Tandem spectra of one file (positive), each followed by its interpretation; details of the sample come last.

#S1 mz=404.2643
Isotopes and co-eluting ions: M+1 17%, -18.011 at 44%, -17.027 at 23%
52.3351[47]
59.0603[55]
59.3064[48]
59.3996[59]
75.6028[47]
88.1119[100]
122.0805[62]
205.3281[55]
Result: Best ion formula, uncertain: C20H38NO7+. This scan alone may not settle the call. Much of the strong signal is not assigned to this ion. It comes off at 9.1 min. Collision energy 30.

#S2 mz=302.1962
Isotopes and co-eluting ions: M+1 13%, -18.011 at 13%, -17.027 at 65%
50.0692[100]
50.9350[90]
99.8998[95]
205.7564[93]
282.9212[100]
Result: Best ion formula, uncertain: C15H28NO5+. This scan alone may not settle the call. Much of the strong signal is not assigned to this ion. It comes off at 9.1 min. Collision energy 30.

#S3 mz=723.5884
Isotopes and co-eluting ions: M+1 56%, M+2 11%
123.1168[5] "C9H15+"
184.1695[24] "C11H22NO+"
202.1069[9] "C9H16NO4+"
283.2629[5] "C18H35O2+"
302.1964[15] "C15H28NO5+"
324.2169[4] "C18H30NO4+"
340.3209[81] "C21H42NO2+"
341.3227[5]
366.3362[6] "C23H44NO2+"
417.0856[3]
422.4019[3]
583.4717[5]
623.5017[18] "C41H67O4+"
723.5893[100] "precursor"
Result: Best ion formula, uncertain: C42H79N2O7+. Confidence 0.62. It comes off at 9.1 min. Collision energy 30.

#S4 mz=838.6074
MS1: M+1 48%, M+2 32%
97.6150[6]
117.2689[7]
136.3015[7]
184.0734[100] "C5H15NO4P+"
185.0772[12]
Result: Best ion formula, uncertain: C46H85N3O8P+. This ion alone may not settle the call. Confidence 0.57. It comes off at 9.2 min. Collision energy 30.

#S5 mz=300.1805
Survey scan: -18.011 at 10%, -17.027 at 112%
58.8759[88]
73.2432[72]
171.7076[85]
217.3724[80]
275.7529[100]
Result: Best ion formula, uncertain: C15H26NO5+. This scan alone may not settle the call. Much of the strong signal is not assigned to this ion. It comes off at 9.2 min. Collision energy 30.

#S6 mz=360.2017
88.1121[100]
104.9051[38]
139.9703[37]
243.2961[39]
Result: Best ion formula, uncertain: C17H30NO7+. This ion alone may not settle the call. Much of the strong signal is not assigned to this ion. The spectrum may be mixed. It comes off at 9.2 min. Collision energy 30.

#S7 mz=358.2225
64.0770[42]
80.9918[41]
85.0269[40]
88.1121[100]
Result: Best ion formula, uncertain: C18H32NO6+. This ion alone may not settle the call. The spectrum may be mixed. It comes off at 9.2 min. Collision energy 30.

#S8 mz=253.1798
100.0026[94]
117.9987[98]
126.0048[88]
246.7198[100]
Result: Composition C15H25O3+; not identified further. This scan alone may not settle the call. Much of the strong signal is not assigned to this ion. The spectrum may be mixed. It comes off at 9.2 min. Collision energy 30.

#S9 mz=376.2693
88.1121[100] "C5H14N+"
97.0646[78] "C6H9O+"
99.0440[72] "C5H7O2+"
113.0596[51] "C6H9O2+"
144.0791[40]
152.1517[34]
180.9675[35]
Result: Best ion formula, uncertain: C19H38NO6+. Confidence 0.68. The spectrum may be mixed. It comes off at 9.2 min. Collision energy 30.

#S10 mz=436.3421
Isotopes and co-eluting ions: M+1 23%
51.9204[23]
99.0437[39] "C5H7O2+"
123.8693[20]
146.1108[20]
149.0233[100] "C8H5O3+"
167.0344[23] "C8H7O4+"
Result: Best ion formula, uncertain: C26H46NO4+. Confidence 0.79. It comes off at 9.2 min. Collision energy 30.
Candidates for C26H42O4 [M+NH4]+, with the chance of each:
  Dinonyl phthalate, CCCCCCCCCOC(=O)c1ccccc1C(=O)OCCCCCCCCC: 0.12
  bis(2-ethylheptyl) benzene-1,2-dicarboxylate, CCCCCC(CC)COC(=O)c1ccccc1C(=O)OCC(CC)CCCCC: 0.06
  Octyl decyl phthalate, CCCCCCCCCCOC(=O)c1ccccc1C(=O)OCCCCCCCC: 0.04
  2-octadecoxycarbonylbenzoic acid, CCCCCCCCCCCCCCCCCCOC(=O)c1ccccc1C(=O)O: 0.04
  none of these: 0.74

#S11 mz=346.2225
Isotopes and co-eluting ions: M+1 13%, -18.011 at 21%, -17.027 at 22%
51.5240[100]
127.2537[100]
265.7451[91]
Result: Best ion formula, uncertain: C17H32NO6+. This scan alone may not settle the call. Much of the strong signal is not assigned to this ion. It comes off at 9.2 min. Collision energy 30.

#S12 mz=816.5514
86.0963[17] "C5H12N+"
123.1167[25] "C9H15+"
146.9817[60] "C2H5NaO4P+"
184.0733[100]
185.0759[10]
202.1078[24] "C9H16NO4+"
216.1233[42] "C10H18NO4+"
284.1857[10] "C15H26NO4+"
285.1826[12]
567.3682[8]
611.5038[15] "C40H67O4+"
633.4842[75]
757.4833[24]
816.5507[16] "precursor"
Result: Best ion formula, uncertain: C45H80NNaO8P+. Confidence 0.84. The spectrum may be mixed. It comes off at 9.2 min. Collision energy 30.

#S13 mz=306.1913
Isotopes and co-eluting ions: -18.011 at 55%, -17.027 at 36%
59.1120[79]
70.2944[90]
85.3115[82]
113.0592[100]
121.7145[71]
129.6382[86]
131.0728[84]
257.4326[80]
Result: Composition C14H28NO6+; not identified further. This ion alone may not settle the call. Much of the strong signal is not assigned to this ion. It comes off at 9.2 min. Collision energy 30.

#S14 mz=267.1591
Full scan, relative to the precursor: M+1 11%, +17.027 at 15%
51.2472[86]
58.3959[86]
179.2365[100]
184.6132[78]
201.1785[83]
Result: Composition C15H23O4+; not identified further. This scan alone may not settle the call. Much of the strong signal is not assigned to this ion. It comes off at 9.2 min. Collision energy 30.

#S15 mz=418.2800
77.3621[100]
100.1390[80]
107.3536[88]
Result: Best ion formula, uncertain: C21H40NO7+. This scan alone may not settle the call. Much of the strong signal is not assigned to this ion. The spectrum may be mixed. It comes off at 9.2 min. Collision energy 30.

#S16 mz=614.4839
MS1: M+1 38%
89.0596[100] "C4H9O2+"
107.5931[25]
133.0862[89] "C6H13O3+"
178.4694[23]
582.3186[32]
Result: Likely formula C31H64O10 ([M+NH4]+, ion C31H68NO10+). Confidence 0.72. It comes off at 9.2 min. Collision energy 30.
Candidates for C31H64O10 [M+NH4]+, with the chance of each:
  CCCCCCCCCCCCCOCCOCCOCCOCCOCCOCCOCCOCCOCCO: 0.26
  none of these: 0.74

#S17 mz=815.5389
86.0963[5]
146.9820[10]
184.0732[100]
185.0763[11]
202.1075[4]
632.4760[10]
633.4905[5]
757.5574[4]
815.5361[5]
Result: Composition C45H78NNaO8P+; not identified further. What was isolated is the M+1 isotope of that ion. Confidence 0.97. The spectrum may be mixed. It comes off at 9.2 min. Collision energy 30.

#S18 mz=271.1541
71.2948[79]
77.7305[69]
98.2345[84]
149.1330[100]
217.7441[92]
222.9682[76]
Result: Best ion formula, uncertain: C14H23O5+. This ion alone may not settle the call. Much of the strong signal is not assigned to this ion. The spectrum may be mixed. It comes off at 9.2 min. Collision energy 30.

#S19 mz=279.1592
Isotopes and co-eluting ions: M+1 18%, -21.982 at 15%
57.0698[5] "C4H9+"
136.1018[6]
149.0231[100] "C8H5O3+"
163.1121[5] "C11H15O+"
193.9659[6]
257.2769[5]
Result: Tentatively Diisobutyl phthalate, CC(C)COC(=O)c1ccccc1C(=O)OCC(C)C or a related isomer (C16H22O4, [M+H]+). Confidence 0.52. It comes off at 9.2 min. Collision energy 30.
Candidates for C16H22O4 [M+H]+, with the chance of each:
  Dibutyl phthalate, CCCCOC(=O)c1ccccc1C(=O)OCCCC: 0.30
  Diisobutyl phthalate, CC(C)COC(=O)c1ccccc1C(=O)OCC(C)C: 0.12
  none of these: 0.58

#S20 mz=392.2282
57.0697[11] "C4H9+"
71.0857[13] "C5H11+"
88.1120[12]
89.0726[6]
97.0642[8] "C6H9O+"
99.0437[11] "C5H7O2+"
115.0739[6]
123.0806[7] "C8H11O+"
149.0234[100] "C8H5O3+"
150.0270[46]
167.0337[8] "C8H7O4+"
Result: Best ion formula, uncertain: C18H34NO8+. This spectrum alone may not be enough to confirm it. Confidence 0.70. The spectrum may be mixed. It comes off at 9.2 min. Collision energy 30.

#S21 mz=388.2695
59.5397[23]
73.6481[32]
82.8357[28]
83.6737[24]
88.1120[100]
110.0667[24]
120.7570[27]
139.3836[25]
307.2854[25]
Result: Best ion formula, uncertain: C20H38NO6+. This ion alone may not settle the call. Much of the strong signal is not assigned to this ion. The spectrum may be mixed. It comes off at 9.2 min. Collision energy 30.

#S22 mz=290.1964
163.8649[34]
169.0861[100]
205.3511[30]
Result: Best ion formula, uncertain: C14H28NO5+. This scan alone may not settle the call. Much of the strong signal is not assigned to this ion. The spectrum may be mixed. It comes off at 9.2 min. Collision energy 30.

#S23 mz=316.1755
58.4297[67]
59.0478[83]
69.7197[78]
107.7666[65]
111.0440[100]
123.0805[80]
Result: Best ion formula, uncertain: C15H26NO6+. This scan alone may not settle the call. The spectrum may be mixed. It comes off at 9.2 min. Collision energy 30.

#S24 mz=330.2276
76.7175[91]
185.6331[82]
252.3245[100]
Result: Best ion formula, uncertain: C17H32NO5+. This scan alone may not settle the call. Much of the strong signal is not assigned to this ion. The spectrum may be mixed. It comes off at 9.2 min. Collision energy 30.

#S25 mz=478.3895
51.0084[19] "H3O3+"
56.6090[21]
73.1981[19]
88.1119[100] "C5H14N+"
398.6388[19]
Result: Best ion formula, uncertain: C29H52NO4+. This scan alone may not settle the call. Confidence 0.83. The spectrum may be mixed. It comes off at 9.2 min. Collision energy 30.

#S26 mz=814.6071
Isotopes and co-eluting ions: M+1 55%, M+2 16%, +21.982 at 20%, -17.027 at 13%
86.0961[27] "C5H12N+"
123.1170[23] "C9H15+"
146.9816[74]
166.1600[13]
184.0731[100] "C5H15NO4P+"
185.0770[12]
202.1080[24] "C9H16NO4+"
216.1228[33] "C10H18NO4+"
285.1815[14] "C12H30O5P+"
325.7220[11]
485.2844[13]
611.5024[21]
633.4846[82] "C35H70O7P+"
757.4832[25]
Result: Best ion formula, uncertain: C44H85N3O8P+. This ion alone may not settle the call. Confidence 0.73. It comes off at 9.2 min. Collision energy 30.

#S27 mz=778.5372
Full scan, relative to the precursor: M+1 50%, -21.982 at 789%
86.0963[21] "C5H12N+"
95.0853[18] "C7H11+"
121.1010[13] "C9H13+"
131.0854[10] "C10H11+"
135.1167[11] "C10H15+"
146.9817[82] "C2H5NaO4P+"
170.0575[47]
325.2737[69] "C20H37O3+"
573.4882[23] "C37H65O4+"
595.4692[68]
609.4876[100] "C40H65O4+"
610.4898[10]
719.4627[31] "C39H69NaO8P+ loss of C3H9N"
778.5370[21] "precursor"
Result: Tentatively PE-NMe(16:0/20:3(8Z,11Z,14Z)), CCCCCC=CCC=CCC=CCCCCCCC(=O)OC(COC(=O)CCCCCCCCCCCCCCC)COP(=O)(O)OCCNC or a related isomer (C42H78NO8P, [M+Na]+). This ion alone may not settle the call. Confidence 0.52. It comes off at 9.2 min. Collision energy 30.

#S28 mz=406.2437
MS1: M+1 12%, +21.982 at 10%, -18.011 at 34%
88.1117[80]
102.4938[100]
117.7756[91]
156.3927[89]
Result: Best ion formula, uncertain: C19H36NO8+. This scan alone may not settle the call. Much of the strong signal is not assigned to this ion. It comes off at 9.2 min. Collision energy 30.

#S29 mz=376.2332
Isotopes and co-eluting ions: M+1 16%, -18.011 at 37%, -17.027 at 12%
70.2535[62]
76.2995[62]
88.1120[90] "C5H14N+"
99.0440[100] "C5H7O2+"
123.0809[87] "C8H11O+"
205.6723[67]
Result: Best ion formula, uncertain: C18H34NO7+. This scan alone may not settle the call. Confidence 0.88. It comes off at 9.2 min. Collision energy 30.

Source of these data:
Mass spectrometer: Thermo Orbitrap ID-X Tribrid
Method: positive mode lipidomics, C18
Run type: pooled QC
Run details: chromatography: Reversed phase; Thermo Accucore Vanquish C18+ UHPLC (100 x 2.1mm, 1.5um); material: Worms
Dataset: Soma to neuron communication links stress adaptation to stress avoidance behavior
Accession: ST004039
